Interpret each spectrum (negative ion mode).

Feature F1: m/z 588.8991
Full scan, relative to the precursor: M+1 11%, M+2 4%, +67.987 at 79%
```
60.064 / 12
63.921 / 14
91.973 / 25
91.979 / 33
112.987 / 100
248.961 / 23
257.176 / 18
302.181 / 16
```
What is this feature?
Likely inorganic or metal-containing ion. Eluted at 1752 s. Collision energy 27.5.

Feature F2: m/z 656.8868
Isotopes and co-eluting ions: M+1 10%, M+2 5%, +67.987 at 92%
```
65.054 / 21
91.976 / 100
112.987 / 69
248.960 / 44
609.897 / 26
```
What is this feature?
Likely inorganic or metal-containing ion. Eluted at 1760 s. Collision energy 27.5.

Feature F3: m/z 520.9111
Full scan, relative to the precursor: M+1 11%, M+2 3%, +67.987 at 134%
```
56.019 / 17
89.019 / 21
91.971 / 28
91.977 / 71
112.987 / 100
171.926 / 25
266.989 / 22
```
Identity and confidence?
Likely inorganic or metal-containing ion. A better scan would help confirm this. Eluted at 1765 s. Collision energy 27.5.

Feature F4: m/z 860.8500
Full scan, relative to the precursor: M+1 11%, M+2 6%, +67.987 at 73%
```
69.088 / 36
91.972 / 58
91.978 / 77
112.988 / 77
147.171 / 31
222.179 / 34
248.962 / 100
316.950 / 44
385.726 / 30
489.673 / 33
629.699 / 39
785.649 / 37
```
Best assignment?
Reads as salt cluster ion (C13H13O26Na12-). Eluted at 1768 s. Collision energy 27.5.

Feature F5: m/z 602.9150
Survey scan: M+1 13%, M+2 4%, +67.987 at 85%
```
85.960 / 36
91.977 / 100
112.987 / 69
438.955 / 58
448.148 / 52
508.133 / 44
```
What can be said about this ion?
Likely inorganic or metal-containing ion. Eluted at 1769 s. Collision energy 27.5.

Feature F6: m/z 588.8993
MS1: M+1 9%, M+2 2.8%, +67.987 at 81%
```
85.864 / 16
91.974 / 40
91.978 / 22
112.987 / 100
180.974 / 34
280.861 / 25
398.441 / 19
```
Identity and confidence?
Likely inorganic or metal-containing ion. Eluted at 1774 s. Collision energy 27.5.

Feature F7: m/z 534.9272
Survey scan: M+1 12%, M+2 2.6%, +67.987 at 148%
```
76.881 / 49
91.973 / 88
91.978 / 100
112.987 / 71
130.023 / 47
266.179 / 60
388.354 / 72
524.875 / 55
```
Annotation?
Likely inorganic or metal-containing ion. Eluted at 1780 s. Collision energy 27.5.

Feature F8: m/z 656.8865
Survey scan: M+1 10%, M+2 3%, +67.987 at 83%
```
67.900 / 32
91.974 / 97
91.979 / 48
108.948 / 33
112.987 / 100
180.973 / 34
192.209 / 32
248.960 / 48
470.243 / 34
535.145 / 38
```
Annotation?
Likely inorganic or metal-containing ion. Eluted at 1781 s. Collision energy 27.5.

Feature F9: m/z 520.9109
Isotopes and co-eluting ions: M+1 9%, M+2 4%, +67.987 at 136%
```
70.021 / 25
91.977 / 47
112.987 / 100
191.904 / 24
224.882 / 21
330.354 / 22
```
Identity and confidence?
Likely inorganic or metal-containing ion. Eluted at 1785 s. Collision energy 27.5.

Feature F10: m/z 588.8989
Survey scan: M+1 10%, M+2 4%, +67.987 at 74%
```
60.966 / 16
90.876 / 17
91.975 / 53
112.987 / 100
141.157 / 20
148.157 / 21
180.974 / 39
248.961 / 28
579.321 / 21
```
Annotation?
Likely inorganic or metal-containing ion. Eluted at 1796 s. Collision energy 27.5.

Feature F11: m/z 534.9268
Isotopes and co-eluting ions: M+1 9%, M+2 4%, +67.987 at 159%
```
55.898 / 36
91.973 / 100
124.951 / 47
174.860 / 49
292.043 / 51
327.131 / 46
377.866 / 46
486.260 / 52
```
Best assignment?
Likely inorganic or metal-containing ion. Eluted at 1802 s. Collision energy 27.5.

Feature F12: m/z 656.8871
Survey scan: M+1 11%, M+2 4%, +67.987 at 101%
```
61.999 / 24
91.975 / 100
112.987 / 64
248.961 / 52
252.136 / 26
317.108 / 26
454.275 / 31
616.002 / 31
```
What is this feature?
Likely inorganic or metal-containing ion. A better scan would help confirm this. Eluted at 1803 s. Collision energy 27.5.

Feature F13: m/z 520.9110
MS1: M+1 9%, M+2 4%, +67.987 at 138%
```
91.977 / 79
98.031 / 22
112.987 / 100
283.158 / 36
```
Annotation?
Likely inorganic or metal-containing ion. Eluted at 1807 s. Collision energy 27.5.

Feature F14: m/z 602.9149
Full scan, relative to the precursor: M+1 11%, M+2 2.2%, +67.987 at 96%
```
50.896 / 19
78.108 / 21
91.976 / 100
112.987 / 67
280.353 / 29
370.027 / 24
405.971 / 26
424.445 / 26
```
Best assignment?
Likely inorganic or metal-containing ion. A better scan would help confirm this. Eluted at 1812 s. Collision energy 27.5.

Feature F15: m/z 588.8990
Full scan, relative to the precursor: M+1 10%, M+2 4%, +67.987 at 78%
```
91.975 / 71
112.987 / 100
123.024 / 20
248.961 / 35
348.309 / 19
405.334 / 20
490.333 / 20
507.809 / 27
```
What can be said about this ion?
Likely inorganic or metal-containing ion. A better scan would help confirm this. Eluted at 1817 s. Collision energy 27.5.

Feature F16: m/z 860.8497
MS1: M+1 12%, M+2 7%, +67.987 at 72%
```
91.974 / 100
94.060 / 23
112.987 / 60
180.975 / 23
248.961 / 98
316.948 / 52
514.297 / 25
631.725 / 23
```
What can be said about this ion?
Reads as salt cluster ion (C13H13O26Na12-). Eluted at 1822 s. Collision energy 27.5.

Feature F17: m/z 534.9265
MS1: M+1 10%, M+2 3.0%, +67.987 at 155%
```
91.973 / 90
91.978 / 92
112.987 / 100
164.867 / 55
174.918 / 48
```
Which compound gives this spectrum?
Likely inorganic or metal-containing ion. Eluted at 1823 s. Collision energy 27.5.

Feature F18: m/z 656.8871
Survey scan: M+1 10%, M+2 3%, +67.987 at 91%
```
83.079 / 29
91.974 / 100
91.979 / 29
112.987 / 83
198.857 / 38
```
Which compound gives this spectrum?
Likely inorganic or metal-containing ion. Eluted at 1825 s. Collision energy 27.5.

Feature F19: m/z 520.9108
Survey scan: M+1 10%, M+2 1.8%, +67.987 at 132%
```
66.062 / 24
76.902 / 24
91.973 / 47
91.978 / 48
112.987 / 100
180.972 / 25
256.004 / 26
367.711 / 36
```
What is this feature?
Likely inorganic or metal-containing ion. Eluted at 1828 s. Collision energy 27.5.

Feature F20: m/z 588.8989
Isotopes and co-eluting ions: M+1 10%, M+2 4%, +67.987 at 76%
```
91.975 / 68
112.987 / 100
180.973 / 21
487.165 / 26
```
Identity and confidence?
Likely inorganic or metal-containing ion. Eluted at 1837 s. Collision energy 27.5.

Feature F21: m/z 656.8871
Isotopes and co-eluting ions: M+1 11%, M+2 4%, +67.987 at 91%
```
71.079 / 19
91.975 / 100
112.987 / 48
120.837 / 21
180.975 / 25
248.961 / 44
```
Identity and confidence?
Likely inorganic or metal-containing ion. Eluted at 1846 s. Collision energy 27.5.

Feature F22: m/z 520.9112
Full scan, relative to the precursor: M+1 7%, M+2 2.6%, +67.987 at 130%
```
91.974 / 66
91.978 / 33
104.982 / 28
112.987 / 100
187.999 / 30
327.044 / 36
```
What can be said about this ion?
Likely inorganic or metal-containing ion. A better scan would help confirm this. Eluted at 1849 s. Collision energy 27.5.

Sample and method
Mass spectrometer: Thermo Q Exactive Orbitrap
Study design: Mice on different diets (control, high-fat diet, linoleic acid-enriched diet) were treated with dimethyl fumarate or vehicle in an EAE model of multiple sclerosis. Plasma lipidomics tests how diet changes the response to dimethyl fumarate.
Sample: run type: blank
Data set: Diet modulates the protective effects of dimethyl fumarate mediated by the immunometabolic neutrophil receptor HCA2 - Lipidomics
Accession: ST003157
